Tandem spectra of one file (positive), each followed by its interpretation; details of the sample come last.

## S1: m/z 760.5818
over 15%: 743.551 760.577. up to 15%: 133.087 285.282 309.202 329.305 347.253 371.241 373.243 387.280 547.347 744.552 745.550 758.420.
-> Best ion formula, uncertain: C38H82NO13+. This scan alone may not settle the call. Estimated probability 0.80. tR 29.9 min.
Peak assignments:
760.577 precursor
744.552 C37H78NO13+ (CH4 lost)
743.551 C38H79O13+ (NH3 lost)
371.241 C20H35O6+
347.253 C22H35O3+
329.305 C20H41O3+
309.202 C18H29O4+

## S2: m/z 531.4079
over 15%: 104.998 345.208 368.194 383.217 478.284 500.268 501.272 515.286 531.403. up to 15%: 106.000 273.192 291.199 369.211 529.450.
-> Best ion formula, uncertain: C33H55O5+. This scan alone may not settle the call. Much of the strong signal is not assigned to this ion. tR 29.9 min.

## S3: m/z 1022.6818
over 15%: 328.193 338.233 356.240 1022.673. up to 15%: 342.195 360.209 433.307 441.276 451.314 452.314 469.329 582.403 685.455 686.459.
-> Likely Surfactin B, CC(C)CCCCCCCCC1CC(=O)NC(CCC(=O)O)C(=O)NC(CC(C)C)C(=O)NC(CC(C)C)C(=O)NC(C(C)C)C(=O)NC(CC(=O)O)C(=O)NC(CC(C)C)C(=O)NC(CC(C)C)C(=O)O1 or a close isomer (C52H91N7O13, [M+H]+). Estimated probability 0.87. tR 30.0 min.
Candidates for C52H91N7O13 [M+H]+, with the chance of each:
CCC(C)C1NC(=O)C(CC(C)C)NC(=O)C(CC(=O)O)NC(=O)C(C(C)C)NC(=O)C(CC(C)C)NC(=O)C(CC(C)C)NC(=O)C(CCC(=O)O)NC(=O)CC(CCCCCCCCC(C)C)OC1=O (9%)
Surfactin B, CC(C)CCCCCCCCC1CC(=O)NC(CCC(=O)O)C(=O)NC(CC(C)C)C(=O)NC(CC(C)C)C(=O)NC(C(C)C)C(=O)NC(CC(=O)O)C(=O)NC(CC(C)C)C(=O)NC(CC(C)C)C(=O)O1 (7%)
Surfactin, CCCCCCCCCCCC1CC(=O)NC(CCC(=O)O)C(=O)NC(CC(C)C)C(=O)NC(CC(C)C)C(=O)NC(C(C)C)C(=O)NC(CC(=O)O)C(=O)NC(CC(C)C)C(=O)NC(CC(C)C)C(=O)O1 (3%)
not listed (81%)

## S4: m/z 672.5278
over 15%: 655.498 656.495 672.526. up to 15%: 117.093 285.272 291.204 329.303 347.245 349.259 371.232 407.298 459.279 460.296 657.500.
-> Best ion formula, uncertain: C34H74NO11+. This scan alone may not settle the call. Estimated probability 0.87. tR 30.2 min.
Peak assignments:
672.526 precursor
656.495 C33H70NO11+ (CH4 lost)
655.498 C34H71O11+ (NH3 lost)
459.279 C20H43O11+
349.259 C18H37O6+
329.303 C20H41O3+

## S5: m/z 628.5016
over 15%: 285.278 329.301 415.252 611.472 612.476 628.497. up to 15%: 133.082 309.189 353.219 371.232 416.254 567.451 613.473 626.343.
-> Tentatively CCCCCCCCCCCCCCOCCOCCOCCOCCOCCOCCOCCOCCOCCO or a related isomer (C32H66O10, [M+NH4]+). Estimated probability 0.53. tR 30.3 min.
Candidates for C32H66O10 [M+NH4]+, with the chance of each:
CCCCCCCCCCCCCCOCCOCCOCCOCCOCCOCCOCCOCCOCCO (53%)
not listed (47%)
Peak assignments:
628.497 precursor
611.472 C32H67O10+ (NH3 lost)
415.252 C18H39O10+
329.301 C20H41O3+
309.189 C14H29O7+
285.278 C18H37O2+

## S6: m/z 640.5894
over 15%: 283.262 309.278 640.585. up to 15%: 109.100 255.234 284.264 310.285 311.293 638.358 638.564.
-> Best ion formula, uncertain: C39H78NO5+. Estimated probability 0.63. tR 30.3 min.
Peak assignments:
640.585 precursor
311.293 C20H39O2+
309.278 C20H37O2+
283.262 C18H35O2+
109.100 C8H13+

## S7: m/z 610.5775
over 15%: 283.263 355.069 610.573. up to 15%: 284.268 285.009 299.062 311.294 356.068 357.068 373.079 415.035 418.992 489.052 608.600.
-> Best ion formula, uncertain: C38H76NO4+. tR 30.3 min.

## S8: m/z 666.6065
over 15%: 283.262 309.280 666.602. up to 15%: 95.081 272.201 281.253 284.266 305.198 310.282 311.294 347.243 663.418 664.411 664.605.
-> Best ion formula, uncertain: C41H80NO5+. tR 30.3 min.
Peak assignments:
666.602 precursor
311.294 C20H39O2+
309.280 C20H37O2+
283.262 C18H35O2+
272.201 C18H26NO+

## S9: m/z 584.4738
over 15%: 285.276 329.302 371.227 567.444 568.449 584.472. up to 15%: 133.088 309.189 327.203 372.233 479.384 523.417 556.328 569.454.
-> Tentatively CCCCCCCCCCCCCCOCCOCCOCCOCCOCCOCCOCCOCCO or a related isomer (C30H62O9, [M+NH4]+). Estimated probability 0.55. tR 30.4 min.
Candidates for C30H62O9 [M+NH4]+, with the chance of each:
CCCCCCCCCCCCCCOCCOCCOCCOCCOCCOCCOCCOCCO (55%)
not listed (45%)
Peak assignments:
584.472 precursor
567.444 C30H63O9+ (NH3 lost)
523.417 C28H59O8+ (C2H7NO lost)
371.227 C16H35O9+
327.203 C14H31O8+
309.189 C14H29O7+
285.276 C18H37O2+

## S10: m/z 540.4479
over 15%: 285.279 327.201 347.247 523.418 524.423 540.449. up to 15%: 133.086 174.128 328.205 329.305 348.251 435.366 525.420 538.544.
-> Tentatively CCCCCCCCCCCCCCOCCOCCOCCOCCOCCOCCOCCO or a related isomer (C28H58O8, [M+NH4]+). Estimated probability 0.63. tR 30.5 min.
Candidates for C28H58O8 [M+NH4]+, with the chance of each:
CCCCCCCCCCCCCCOCCOCCOCCOCCOCCOCCOCCO (63%)
not listed (37%)
Peak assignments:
540.449 precursor
523.418 C28H59O8+ (NH3 lost)
435.366 C24H51O6+ (C4H11NO2 lost)
327.201 C14H31O8+
285.279 C18H37O2+
174.128 C12H16N+

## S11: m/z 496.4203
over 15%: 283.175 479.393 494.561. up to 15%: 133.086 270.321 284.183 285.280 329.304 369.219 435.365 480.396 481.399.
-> Likely formula C26H54O7 ([M+NH4]+, ion C26H58NO7+). tR 30.5 min.

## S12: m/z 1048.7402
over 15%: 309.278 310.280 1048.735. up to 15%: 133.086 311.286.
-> Best ion formula, uncertain: C52H106NO19+. Estimated probability 0.50. tR 30.8 min.
Candidates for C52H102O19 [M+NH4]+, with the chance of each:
CCCCCCCCC=CCCCCCCCC(=O)OCCOCCOCCOCCOCCOCCOCCOCCOCCOCCOCCOCCOCCOCCOCCOCCOCCO (in silico) (20%)
not listed (80%)
Peak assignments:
1048.735 precursor
309.278 C20H37O2+

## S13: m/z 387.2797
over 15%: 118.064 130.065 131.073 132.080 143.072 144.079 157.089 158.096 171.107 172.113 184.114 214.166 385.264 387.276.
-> Best ion formula, uncertain: C27H35N2+. Estimated probability 0.63. tR 30.9 min.
Peak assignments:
387.276 precursor
158.096 C11H12N+
144.079 C10H10N+
132.080 C9H10N+
130.065 C9H8N+
118.064 C8H8N+

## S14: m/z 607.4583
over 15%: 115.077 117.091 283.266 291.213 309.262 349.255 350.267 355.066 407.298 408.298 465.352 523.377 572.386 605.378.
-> Best ion formula, uncertain: C36H63O7+. tR 31.0 min.

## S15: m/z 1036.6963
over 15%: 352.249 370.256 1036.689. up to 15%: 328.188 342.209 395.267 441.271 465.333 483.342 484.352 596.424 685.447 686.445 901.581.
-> Tentatively Pumilacidin B, CC(C)CCCCCCCCCC1CC(=O)NC(CCC(=O)O)C(=O)NC(CC(C)C)C(=O)NC(CC(C)C)C(=O)NC(CC(C)C)C(=O)NC(CC(=O)O)C(=O)NC(CC(C)C)C(=O)NC(C(C)C)C(=O)O1 or a related isomer (C53H93N7O13, [M+H]+). Estimated probability 0.51. tR 31.0 min.

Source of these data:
Organism or sample type: Bacteria (unidentified marine isolate)
Instrument: micrOTOF-Q II
Study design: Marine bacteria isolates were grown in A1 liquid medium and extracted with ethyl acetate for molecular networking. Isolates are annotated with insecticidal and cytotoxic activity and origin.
Material: bacterial culture extract
Method: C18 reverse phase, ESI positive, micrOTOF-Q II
Setting: cnidarian-associated
Medium: A1 liquid medium
Extract: ethyl acetate
Insecticidal activity class: C
Title: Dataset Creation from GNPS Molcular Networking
